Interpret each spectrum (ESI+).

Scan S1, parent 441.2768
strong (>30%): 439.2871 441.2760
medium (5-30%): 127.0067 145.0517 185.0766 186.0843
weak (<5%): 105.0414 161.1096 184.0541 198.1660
No confident formula. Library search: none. Retention time: 4.0 min.

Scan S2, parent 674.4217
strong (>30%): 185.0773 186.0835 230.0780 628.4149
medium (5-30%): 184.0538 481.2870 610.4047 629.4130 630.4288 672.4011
Precursor loses CO2 to 630.4288, CH2O2 to 628.4149, CH2O2 + H2O to 610.4047. No confident formula. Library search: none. Retention time: 4.4 min.

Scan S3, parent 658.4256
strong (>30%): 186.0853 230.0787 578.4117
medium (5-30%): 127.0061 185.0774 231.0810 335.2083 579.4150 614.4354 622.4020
Precursor loses 2 H2O to 622.4020, CO2 to 614.4354. No confident formula. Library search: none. Retention time: 4.7 min.

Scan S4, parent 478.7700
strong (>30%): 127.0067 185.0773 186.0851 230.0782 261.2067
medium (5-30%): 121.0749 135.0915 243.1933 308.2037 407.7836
By mass alone: 135.0915 C8H11N2+. No confident formula. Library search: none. Retention time: 4.7 min.

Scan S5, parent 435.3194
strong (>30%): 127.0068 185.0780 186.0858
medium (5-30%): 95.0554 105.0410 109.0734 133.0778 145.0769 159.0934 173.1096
No confident formula. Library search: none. Retention time: 4.8 min.

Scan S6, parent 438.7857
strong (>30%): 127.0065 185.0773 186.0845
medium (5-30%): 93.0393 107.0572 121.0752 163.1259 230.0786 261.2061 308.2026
By mass alone: 121.0752 C7H9N2+. No confident formula. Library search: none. Retention time: 4.8 min.

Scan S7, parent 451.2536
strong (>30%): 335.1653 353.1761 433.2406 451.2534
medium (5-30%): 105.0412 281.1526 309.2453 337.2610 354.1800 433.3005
Precursor loses H2O to 433.2406. No confident formula. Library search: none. Retention time: 5.1 min.

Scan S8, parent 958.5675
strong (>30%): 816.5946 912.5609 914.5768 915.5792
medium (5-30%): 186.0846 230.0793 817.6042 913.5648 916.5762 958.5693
Precursor loses CO2 to 914.5768, CH2O2 to 912.5609. No confident formula. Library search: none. Retention time: 5.5 min.

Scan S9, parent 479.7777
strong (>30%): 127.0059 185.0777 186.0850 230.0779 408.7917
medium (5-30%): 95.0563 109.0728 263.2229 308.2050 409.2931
No confident formula. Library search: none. Retention time: 5.5 min.

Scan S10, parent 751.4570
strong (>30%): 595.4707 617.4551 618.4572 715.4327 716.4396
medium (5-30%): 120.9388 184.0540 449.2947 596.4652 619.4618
Best ion formula, uncertain: C39H69NaO10P+. Another ion of the same compound would help confirm this. (p = 0.61). Retention time: 5.9 min.
Peaks:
617.4551 C34H66O7P+
595.4707 C37H64NaO4+

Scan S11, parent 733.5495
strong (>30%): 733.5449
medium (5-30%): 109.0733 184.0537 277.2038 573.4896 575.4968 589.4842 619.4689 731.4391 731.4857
Best ion formula, uncertain: C39H78N2O8P+. Another ion of the same compound would help confirm this. (p = 0.67). Retention time: 6.9 min.

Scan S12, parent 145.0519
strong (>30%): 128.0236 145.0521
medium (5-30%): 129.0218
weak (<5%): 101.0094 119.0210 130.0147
Formula candidates: C7H5N4+ 0.86. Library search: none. Retention time: 7.7 min.

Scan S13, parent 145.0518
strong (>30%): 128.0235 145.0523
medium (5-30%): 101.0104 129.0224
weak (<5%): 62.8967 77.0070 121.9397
Formula candidates: C7H5N4+ 0.65. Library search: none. Retention time: 8.3 min.

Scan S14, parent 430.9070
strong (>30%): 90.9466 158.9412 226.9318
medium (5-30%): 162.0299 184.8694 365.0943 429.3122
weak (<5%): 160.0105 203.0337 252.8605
Likely inorganic or metal-containing ion. (p = 0.80). Retention time: 9.3 min.

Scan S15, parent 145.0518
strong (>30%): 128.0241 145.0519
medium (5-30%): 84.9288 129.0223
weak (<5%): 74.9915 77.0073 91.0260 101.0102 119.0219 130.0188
Precursor loses NH3 to 128.0241. Formula candidates: C7H5N4+ 0.65. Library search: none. Retention time: 9.4 min.

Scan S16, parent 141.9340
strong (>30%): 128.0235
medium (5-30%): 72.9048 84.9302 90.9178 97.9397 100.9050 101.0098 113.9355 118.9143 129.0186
Likely inorganic or metal-containing ion. (p = 0.80). Retention time: 9.6 min.

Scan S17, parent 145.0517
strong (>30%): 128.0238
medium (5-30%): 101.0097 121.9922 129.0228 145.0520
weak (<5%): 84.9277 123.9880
Precursor loses NH3 to 128.0238. Formula candidates: C7H5N4+ 0.60. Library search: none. Retention time: 9.9 min.

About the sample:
Organism: Leucopaxillus albissimus
Mass spectrometer: impact HD
This injection: extract: methanol; setting: wild collected, mushroom festival, rural; material: mushroom fruiting body tissue
Dataset: Mount Pisgah Mushrooms 2019 Samples
